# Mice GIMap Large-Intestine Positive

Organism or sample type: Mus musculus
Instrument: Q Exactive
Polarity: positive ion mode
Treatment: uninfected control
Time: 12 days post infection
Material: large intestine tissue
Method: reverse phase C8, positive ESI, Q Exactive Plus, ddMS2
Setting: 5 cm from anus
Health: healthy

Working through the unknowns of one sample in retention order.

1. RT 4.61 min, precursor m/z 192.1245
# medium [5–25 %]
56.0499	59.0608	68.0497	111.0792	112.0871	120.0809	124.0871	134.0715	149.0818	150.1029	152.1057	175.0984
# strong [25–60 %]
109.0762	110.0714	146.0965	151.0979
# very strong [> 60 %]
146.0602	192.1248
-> Ion formula probably C9H14N5+. Estimated probability 0.78.
Peak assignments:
- 56.0499 = C3H6N+ (C6H8N4 lost)
- 59.0608 = C2H7N2+ (C7H7N3 lost)
- 68.0497 = C4H6N+ (C5H8N4 lost)
- 109.0762 = C6H9N2+ (C3H5N3 lost)
- 110.0714 = C5H8N3+ (C4H6N2 lost)
- 112.0871 = C5H10N3+ (C4H4N2 lost)
- 124.0871 = C6H10N3+ (C3H4N2 lost)
- 134.0715 = C7H8N3+ (C2H6N2 lost)
- 149.0818 = C7H9N4+ (C2H5N lost)
- 150.1029 = C8H12N3+ (CH2N2 lost)
- 151.0979 = C7H11N4+ (C2H3N lost)
- 152.1057 = C7H12N4+•
- 175.0984 = C9H11N4+ (NH3 lost)
- 192.1248 = precursor

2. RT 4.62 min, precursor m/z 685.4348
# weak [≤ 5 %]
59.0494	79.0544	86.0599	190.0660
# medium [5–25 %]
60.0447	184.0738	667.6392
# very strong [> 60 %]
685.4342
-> Fragments with one fitting formula: 86.0599 C4H8NO+, 79.0544 C6H7+, 60.0447 C2H6NO+, 59.0494 C3H7O+.

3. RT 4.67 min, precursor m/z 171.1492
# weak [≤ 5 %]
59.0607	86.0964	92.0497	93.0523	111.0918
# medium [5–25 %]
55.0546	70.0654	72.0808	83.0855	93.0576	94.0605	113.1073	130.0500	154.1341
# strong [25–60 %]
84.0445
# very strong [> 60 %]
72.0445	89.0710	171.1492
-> C9H19N2O+; most likely C9H18N2O as [M+H]+. No structure assigned. Estimated probability 0.83.
Peak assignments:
- 55.0546 = C4H7+ (C5H12N2O lost)
- 59.0607 = C2H7N2+ (C7H12O lost)
- 70.0654 = C4H8N+ (C5H11NO lost)
- 72.0445 = C3H6NO+ (C6H13N lost)
- 72.0808 = C4H10N+ (C5H9NO lost)
- 83.0855 = C6H11+ (C3H8N2O lost)
- 84.0445 = C4H6NO+ (C5H13N lost)
- 89.0710 = C3H9N2O+ (C6H10 lost)
- 111.0918 = C6H11N2+ (C3H8O lost)
- 113.1073 = C6H13N2+ (C3H6O lost)
- 171.1492 = precursor
Candidates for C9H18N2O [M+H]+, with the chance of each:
- 3-Cyclohexyl-1,1-dimethylurea, CN(C)C(=O)NC1CCCCC1 0.44
- none of these 0.56

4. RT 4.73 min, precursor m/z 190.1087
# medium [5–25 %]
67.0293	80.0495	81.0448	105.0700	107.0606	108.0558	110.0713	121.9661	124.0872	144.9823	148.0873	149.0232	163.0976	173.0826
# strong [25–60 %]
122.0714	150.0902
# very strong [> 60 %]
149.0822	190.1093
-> Composition C9H12N5+; not identified further. This scan alone may not settle the call. Estimated probability 0.97.
Peak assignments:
- 67.0293 = C3H3N2+ (C6H9N3 lost)
- 80.0495 = C5H6N+ (C4H6N4 lost)
- 81.0448 = C4H5N2+ (C5H7N3 lost)
- 107.0606 = C6H7N2+ (C3H5N3 lost)
- 108.0558 = C5H6N3+ (C4H6N2 lost)
- 110.0713 = C5H8N3+ (C4H4N2 lost)
- 122.0714 = C6H8N3+ (C3H4N2 lost)
- 124.0872 = C6H10N3+ (C3H2N2 lost)
- 148.0873 = C8H10N3+ (CH2N2 lost)
- 149.0822 = C7H9N4+ (C2H3N lost)
- 150.0902 = C7H10N4+•
- 163.0976 = C8H11N4+ (HCN lost)
- 173.0826 = C9H9N4+ (NH3 lost)
- 190.1093 = precursor

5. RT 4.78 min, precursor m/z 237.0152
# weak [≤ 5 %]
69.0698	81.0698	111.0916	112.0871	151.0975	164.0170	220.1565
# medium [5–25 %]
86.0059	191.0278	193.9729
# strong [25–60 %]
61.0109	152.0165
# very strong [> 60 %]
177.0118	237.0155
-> Tentatively 2-(4,5-dihydro-1,3-thiazol-2-yl)-1,3-benzothiazol-6-ol, Oc1ccc2nc(C3=NCCS3)sc2c1 (C10H8N2OS2, [M+H]+). Class: Benzothiazoles. Estimated probability 0.54.
Peak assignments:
- 61.0109 = C2H5S+ (C8H4N2OS lost)
- 86.0059 = C3H4NS+ (C7H5NOS lost)
- 152.0165 = C7H6NOS+ (C3H3NS lost)
- 177.0118 = C8H5N2OS+ (C2H4S lost)
- 191.0278 = C9H7N2OS+ (CH2S lost)
- 237.0155 = precursor
Candidates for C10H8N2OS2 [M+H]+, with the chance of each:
- 2-(4,5-dihydro-1,3-thiazol-2-yl)-1,3-benzothiazol-6-ol, Oc1ccc2nc(C3=NCCS3)sc2c1 0.54
- none of these 0.46

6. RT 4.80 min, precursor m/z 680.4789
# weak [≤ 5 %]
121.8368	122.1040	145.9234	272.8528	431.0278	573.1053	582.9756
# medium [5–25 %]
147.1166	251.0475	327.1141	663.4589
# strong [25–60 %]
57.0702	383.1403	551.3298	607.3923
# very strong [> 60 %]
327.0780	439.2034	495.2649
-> Likely Tris(2,4-di-tert-butylphenyl)phosphate, CC(C)(C)c1ccc(OP(=O)(Oc2ccc(C(C)(C)C)cc2C(C)(C)C)Oc2ccc(C(C)(C)C)cc2C(C)(C)C)c(C(C)(C)C)c1 (C42H63O4P, [M+NH4]+). Estimated probability 0.72.
Peak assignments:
- 57.0702 = C4H9+
- 147.1166 = C11H15+
- 251.0475 = C12H12O4P+
- 327.0780 = C18H16O4P+
- 327.1141 = C19H20O3P+
- 383.1403 = C22H24O4P+
- 439.2034 = C26H32O4P+
- 495.2649 = C30H40O4P+ (C12H27N lost)
- 551.3298 = C34H48O4P+ (C8H19N lost)
- 607.3923 = C38H56O4P+ (C4H11N lost)
Candidates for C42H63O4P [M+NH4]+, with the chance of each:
- Tris(2,4-di-tert-butylphenyl)phosphate, CC(C)(C)c1ccc(OP(=O)(Oc2ccc(C(C)(C)C)cc2C(C)(C)C)Oc2ccc(C(C)(C)C)cc2C(C)(C)C)c(C(C)(C)C)c1 0.72
- none of these 0.28

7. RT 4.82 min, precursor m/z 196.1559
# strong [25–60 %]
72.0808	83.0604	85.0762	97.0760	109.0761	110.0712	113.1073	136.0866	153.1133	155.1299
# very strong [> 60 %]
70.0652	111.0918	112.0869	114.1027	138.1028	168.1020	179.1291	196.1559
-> Ion formula probably C9H18N5+. Estimated probability 0.89.
Peak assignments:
- 70.0652 = C4H8N+ (C5H10N4 lost)
- 72.0808 = C4H10N+ (C5H8N4 lost)
- 83.0604 = C4H7N2+ (C5H11N3 lost)
- 85.0762 = C4H9N2+ (C5H9N3 lost)
- 97.0760 = C5H9N2+ (C4H9N3 lost)
- 109.0761 = C6H9N2+ (C3H9N3 lost)
- 110.0712 = C5H8N3+ (C4H10N2 lost)
- 111.0918 = C6H11N2+ (C3H7N3 lost)
- 112.0869 = C5H10N3+ (C4H8N2 lost)
- 113.1073 = C6H13N2+ (C3H5N3 lost)
- 114.1027 = C5H12N3+ (C4H6N2 lost)
- 136.0866 = C7H10N3+ (C2H8N2 lost)
- 138.1028 = C7H12N3+ (C2H6N2 lost)
- 153.1133 = C7H13N4+ (C2H5N lost)
- 155.1299 = C7H15N4+ (C2H3N lost)
- 179.1291 = C9H15N4+ (NH3 lost)
- 196.1559 = precursor

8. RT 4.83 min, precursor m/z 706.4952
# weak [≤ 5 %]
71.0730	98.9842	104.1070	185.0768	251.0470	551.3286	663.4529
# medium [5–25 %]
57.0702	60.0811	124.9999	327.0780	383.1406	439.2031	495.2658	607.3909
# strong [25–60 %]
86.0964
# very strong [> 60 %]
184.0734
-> Fragments with one fitting formula: 86.0964 C5H12N+, 60.0811 C3H10N+, 57.0702 C4H9+.

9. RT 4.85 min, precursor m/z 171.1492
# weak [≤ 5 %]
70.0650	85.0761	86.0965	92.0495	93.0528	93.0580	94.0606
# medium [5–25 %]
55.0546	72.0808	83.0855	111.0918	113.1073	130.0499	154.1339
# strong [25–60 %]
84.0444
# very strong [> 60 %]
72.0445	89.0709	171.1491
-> C9H19N2O+; most likely C9H18N2O as [M+H]+. No structure assigned. Estimated probability 0.87.
Peak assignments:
- 55.0546 = C4H7+ (C5H12N2O lost)
- 72.0445 = C3H6NO+ (C6H13N lost)
- 72.0808 = C4H10N+ (C5H9NO lost)
- 83.0855 = C6H11+ (C3H8N2O lost)
- 84.0444 = C4H6NO+ (C5H13N lost)
- 89.0709 = C3H9N2O+ (C6H10 lost)
- 111.0918 = C6H11N2+ (C3H8O lost)
- 113.1073 = C6H13N2+ (C3H6O lost)
- 171.1491 = precursor
Candidates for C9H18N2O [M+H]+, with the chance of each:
- 3-Cyclohexyl-1,1-dimethylurea, CN(C)C(=O)NC1CCCCC1 0.27
- none of these 0.73

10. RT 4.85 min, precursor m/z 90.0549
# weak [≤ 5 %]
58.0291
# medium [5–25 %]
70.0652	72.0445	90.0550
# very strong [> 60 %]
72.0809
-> Composition C3H8NO2+; not identified further. Much of the strong signal is not assigned to this ion.

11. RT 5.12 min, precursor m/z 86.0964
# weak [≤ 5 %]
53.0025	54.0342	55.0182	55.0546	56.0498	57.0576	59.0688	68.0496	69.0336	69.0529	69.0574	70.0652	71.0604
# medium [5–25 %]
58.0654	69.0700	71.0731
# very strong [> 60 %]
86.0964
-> C5H12N+; most likely C5H11N as [M+H]+. No structure assigned. Class: Organonitrogen compounds. Estimated probability 0.79.
Peak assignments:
- 55.0546 = C4H7+ (CH5N lost)
- 56.0498 = C3H6N+ (C2H6 lost)
- 58.0654 = C3H8N+ (C2H4 lost)
- 69.0700 = C5H9+ (NH3 lost)
- 70.0652 = C4H8N+ (CH4 lost)
- 86.0964 = precursor

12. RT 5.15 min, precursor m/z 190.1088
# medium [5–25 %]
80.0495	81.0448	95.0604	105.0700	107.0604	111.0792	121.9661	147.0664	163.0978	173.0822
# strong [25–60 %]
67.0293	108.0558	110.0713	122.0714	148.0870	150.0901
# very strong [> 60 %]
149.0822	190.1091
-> Composition C9H12N5+; not identified further. This scan alone may not settle the call. Estimated probability 0.94.
Peak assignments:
- 67.0293 = C3H3N2+ (C6H9N3 lost)
- 80.0495 = C5H6N+ (C4H6N4 lost)
- 81.0448 = C4H5N2+ (C5H7N3 lost)
- 95.0604 = C5H7N2+ (C4H5N3 lost)
- 107.0604 = C6H7N2+ (C3H5N3 lost)
- 108.0558 = C5H6N3+ (C4H6N2 lost)
- 110.0713 = C5H8N3+ (C4H4N2 lost)
- 122.0714 = C6H8N3+ (C3H4N2 lost)
- 147.0664 = C7H7N4+ (C2H5N lost)
- 148.0870 = C8H10N3+ (CH2N2 lost)
- 149.0822 = C7H9N4+ (C2H3N lost)
- 150.0901 = C7H10N4+•
- 163.0978 = C8H11N4+ (HCN lost)
- 173.0822 = C9H9N4+ (NH3 lost)
- 190.1091 = precursor

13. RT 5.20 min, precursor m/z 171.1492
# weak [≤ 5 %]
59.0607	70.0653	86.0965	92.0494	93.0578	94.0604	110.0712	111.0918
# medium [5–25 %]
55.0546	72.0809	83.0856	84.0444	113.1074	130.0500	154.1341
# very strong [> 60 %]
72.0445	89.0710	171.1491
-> C9H19N2O+; most likely C9H18N2O as [M+H]+. No structure assigned. Estimated probability 0.87.
Peak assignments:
- 55.0546 = C4H7+ (C5H12N2O lost)
- 70.0653 = C4H8N+ (C5H11NO lost)
- 72.0445 = C3H6NO+ (C6H13N lost)
- 72.0809 = C4H10N+ (C5H9NO lost)
- 83.0856 = C6H11+ (C3H8N2O lost)
- 84.0444 = C4H6NO+ (C5H13N lost)
- 89.0710 = C3H9N2O+ (C6H10 lost)
- 111.0918 = C6H11N2+ (C3H8O lost)
- 113.1074 = C6H13N2+ (C3H6O lost)
- 171.1491 = precursor
Candidates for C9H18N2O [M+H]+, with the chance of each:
- 3-Cyclohexyl-1,1-dimethylurea, CN(C)C(=O)NC1CCCCC1 0.27
- none of these 0.73

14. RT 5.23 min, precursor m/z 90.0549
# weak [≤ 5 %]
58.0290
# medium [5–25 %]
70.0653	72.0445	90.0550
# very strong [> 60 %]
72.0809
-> Composition C3H8NO2+; not identified further. Much of the strong signal is not assigned to this ion.

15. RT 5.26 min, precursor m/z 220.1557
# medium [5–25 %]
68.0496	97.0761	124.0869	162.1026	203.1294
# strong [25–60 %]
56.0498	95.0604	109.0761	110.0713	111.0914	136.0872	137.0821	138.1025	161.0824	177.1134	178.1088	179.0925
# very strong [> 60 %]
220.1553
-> Ion formula probably C11H18N5+. Estimated probability 0.52.
Peak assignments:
- 56.0498 = C3H6N+ (C8H12N4 lost)
- 68.0496 = C4H6N+ (C7H12N4 lost)
- 95.0604 = C5H7N2+ (C6H11N3 lost)
- 97.0761 = C5H9N2+ (C6H9N3 lost)
- 109.0761 = C6H9N2+ (C5H9N3 lost)
- 110.0713 = C5H8N3+ (C6H10N2 lost)
- 111.0914 = C6H11N2+ (C5H7N3 lost)
- 124.0869 = C6H10N3+ (C5H8N2 lost)
- 136.0872 = C7H10N3+ (C4H8N2 lost)
- 137.0821 = C6H9N4+ (C5H9N lost)
- 138.1025 = C7H12N3+ (C4H6N2 lost)
- 161.0824 = C8H9N4+ (C3H9N lost)
- 162.1026 = C9H12N3+ (C2H6N2 lost)
- 178.1088 = C8H12N5+ (C3H6 lost)
- 203.1294 = C11H15N4+ (NH3 lost)
- 220.1553 = precursor
